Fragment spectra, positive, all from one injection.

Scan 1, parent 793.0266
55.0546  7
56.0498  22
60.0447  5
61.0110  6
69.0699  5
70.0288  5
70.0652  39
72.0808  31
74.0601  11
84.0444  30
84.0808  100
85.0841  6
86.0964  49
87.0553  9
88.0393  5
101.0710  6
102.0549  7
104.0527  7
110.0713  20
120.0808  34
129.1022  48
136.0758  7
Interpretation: Low-mass fragments fit 136.0758 C8H10NO+, 129.1022 C6H13N2O+, 120.0808 C8H10N+, 110.0713 C5H8N3+, 102.0549 C4H8NO2+, 101.0710 C4H9N2O+, 87.0553 C3H7N2O+, 86.0964 C5H12N+, 84.0808 C5H10N+, 84.0444 C4H6NO+, 74.0601 C3H8NO+, 72.0808 C4H10N+, 70.0652 C4H8N+, 56.0498 C3H6N+, 55.0546 C4H7+. Formula: undetermined. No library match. RT 2.4 min.

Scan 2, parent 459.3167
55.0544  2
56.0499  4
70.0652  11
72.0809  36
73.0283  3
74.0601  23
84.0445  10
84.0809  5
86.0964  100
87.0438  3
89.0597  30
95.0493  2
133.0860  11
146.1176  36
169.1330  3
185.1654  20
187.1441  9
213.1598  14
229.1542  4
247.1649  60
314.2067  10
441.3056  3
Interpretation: Likely formula C22H42N4O6 ([M+H]+, ion C22H43N4O6+). Likely class: Polypeptides. Estimated probability 0.90. RT 2.4 min.
Fragment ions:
  70.0652 = C4H8N+
  72.0809 = C4H10N+
  74.0601 = C3H8NO+
  84.0445 = C4H6NO+
  84.0809 = C5H10N+
  86.0964 = C5H12N+
  146.1176 = C7H16NO2+
  185.1654 = C10H21N2O+
  187.1441 = C9H19N2O2+
  213.1598 = C11H21N2O2+
  247.1649 = C11H23N2O4+
  314.2067 = C15H28N3O4+

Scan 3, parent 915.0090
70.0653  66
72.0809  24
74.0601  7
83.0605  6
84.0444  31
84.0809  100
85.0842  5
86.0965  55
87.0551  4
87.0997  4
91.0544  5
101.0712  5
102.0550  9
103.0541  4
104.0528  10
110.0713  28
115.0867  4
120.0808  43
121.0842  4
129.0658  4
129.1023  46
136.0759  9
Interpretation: Low-mass fragments fit 136.0759 C8H10NO+, 129.1023 C6H13N2O+, 120.0808 C8H10N+, 110.0713 C5H8N3+, 102.0550 C4H8NO2+, 101.0712 C4H9N2O+, 91.0544 C7H7+, 86.0965 C5H12N+, 84.0809 C5H10N+, 84.0444 C4H6NO+, 83.0605 C4H7N2+, 74.0601 C3H8NO+, 72.0809 C4H10N+, 70.0653 C4H8N+. Formula: undetermined. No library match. RT 2.4 min.

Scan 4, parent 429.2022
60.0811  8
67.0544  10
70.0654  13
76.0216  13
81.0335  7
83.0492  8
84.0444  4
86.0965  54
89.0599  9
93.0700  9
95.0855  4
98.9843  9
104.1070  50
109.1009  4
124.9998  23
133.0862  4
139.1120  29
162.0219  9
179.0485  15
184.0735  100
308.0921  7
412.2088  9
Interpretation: Low-mass fragments fit 139.1120 C9H15O+, 104.1070 C5H14NO+, 93.0700 C7H9+, 89.0599 C4H9O2+, 86.0965 C5H12N+, 83.0492 C5H7O+, 81.0335 C5H5O+, 70.0654 C4H8N+, 67.0544 C5H7+, 60.0811 C3H10N+. Ranked ion formulas (unconfirmed): C18H34N2NaO6S+ (93% of fragment height). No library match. RT 2.4 min.

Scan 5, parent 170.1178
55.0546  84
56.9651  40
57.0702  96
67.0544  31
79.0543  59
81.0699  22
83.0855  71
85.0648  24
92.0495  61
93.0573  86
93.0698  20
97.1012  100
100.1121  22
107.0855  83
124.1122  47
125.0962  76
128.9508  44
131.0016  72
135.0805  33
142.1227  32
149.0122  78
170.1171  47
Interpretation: Tentative composition C9H16NO2+. Estimated probability 0.87. RT 2.3 min.
Fragment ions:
  55.0546 = C4H7+
  57.0702 = C4H9+
  67.0544 = C5H7+
  79.0543 = C6H7+ (loss of C3H9NO2)
  81.0699 = C6H9+ (loss of C3H7NO2)
  83.0855 = C6H11+ (loss of C3H5NO2)
  85.0648 = C5H9O+ (loss of C4H7NO)
  92.0495 = C6H6N+ (loss of C3H10O2)
  93.0573 = C6H7N+•
  93.0698 = C7H9+ (loss of C2H7NO2)
  97.1012 = C7H13+ (loss of C2H3NO2)
  100.1121 = C6H14N+ (loss of C3H2O2)
  107.0855 = C8H11+ (loss of CH5NO2)
  124.1122 = C8H14N+ (loss of CH2O2)
  125.0962 = C8H13O+ (loss of CH3NO)
  135.0805 = C9H11O+ (loss of H2O + NH3)
  142.1227 = C8H16NO+ (loss of CO)
  170.1171 = C9H16NO2+ (precursor)

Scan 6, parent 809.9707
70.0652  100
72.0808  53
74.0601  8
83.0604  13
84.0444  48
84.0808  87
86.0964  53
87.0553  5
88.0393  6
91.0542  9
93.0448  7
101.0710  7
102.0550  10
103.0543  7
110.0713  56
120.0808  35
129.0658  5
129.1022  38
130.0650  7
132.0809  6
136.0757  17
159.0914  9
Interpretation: Low-mass fragments fit 159.0914 C10H11N2+, 136.0757 C8H10NO+, 132.0809 C9H10N+, 130.0650 C9H8N+, 129.1022 C6H13N2O+, 129.0658 C5H9N2O2+, 120.0808 C8H10N+, 110.0713 C5H8N3+, 103.0543 C8H7+, 102.0550 C4H8NO2+, 101.0710 C4H9N2O+, 93.0448 C5H5N2+, 91.0542 C7H7+, 88.0393 C3H6NO2+, 87.0553 C3H7N2O+, 86.0964 C5H12N+, 84.0808 C5H10N+, 84.0444 C4H6NO+, 83.0604 C4H7N2+, 74.0601 C3H8NO+, 72.0808 C4H10N+, 70.0652 C4H8N+. Formula: undetermined. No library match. RT 2.4 min.

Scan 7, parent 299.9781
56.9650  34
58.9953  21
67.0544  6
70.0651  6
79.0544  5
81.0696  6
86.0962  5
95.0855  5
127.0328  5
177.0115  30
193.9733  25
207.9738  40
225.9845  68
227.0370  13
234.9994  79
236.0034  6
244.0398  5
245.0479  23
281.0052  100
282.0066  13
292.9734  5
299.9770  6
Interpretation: Low-mass fragments fit 81.0696 C6H9+, 70.0651 C4H8N+, 67.0544 C5H7+. Formula: undetermined. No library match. RT 2.4 min.

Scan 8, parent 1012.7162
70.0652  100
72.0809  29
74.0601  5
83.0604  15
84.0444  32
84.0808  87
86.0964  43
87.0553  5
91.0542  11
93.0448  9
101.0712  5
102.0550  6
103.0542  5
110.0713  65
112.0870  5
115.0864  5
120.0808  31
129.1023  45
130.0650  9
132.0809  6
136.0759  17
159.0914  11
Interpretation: Low-mass fragments fit 159.0914 C10H11N2+, 136.0759 C8H10NO+, 132.0809 C9H10N+, 130.0650 C9H8N+, 129.1023 C6H13N2O+, 120.0808 C8H10N+, 115.0864 C5H11N2O+, 110.0713 C5H8N3+, 103.0542 C8H7+, 102.0550 C4H8NO2+, 101.0712 C4H9N2O+, 93.0448 C5H5N2+, 91.0542 C7H7+, 86.0964 C5H12N+, 84.0808 C5H10N+, 84.0444 C4H6NO+, 83.0604 C4H7N2+, 74.0601 C3H8NO+, 72.0809 C4H10N+, 70.0652 C4H8N+. Formula: undetermined. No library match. RT 2.4 min.

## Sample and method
Organism: Mus musculus
Acquired on: Q Exactive
Study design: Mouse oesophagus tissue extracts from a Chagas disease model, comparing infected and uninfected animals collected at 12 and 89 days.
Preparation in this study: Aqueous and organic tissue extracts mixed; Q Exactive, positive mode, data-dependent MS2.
Material: oesophagus tissue
Extract: aqueous and organic extracts mixed
Method: Q Exactive, positive mode, ddMS2
Data set: Mice GIMap Oesophagus Positive
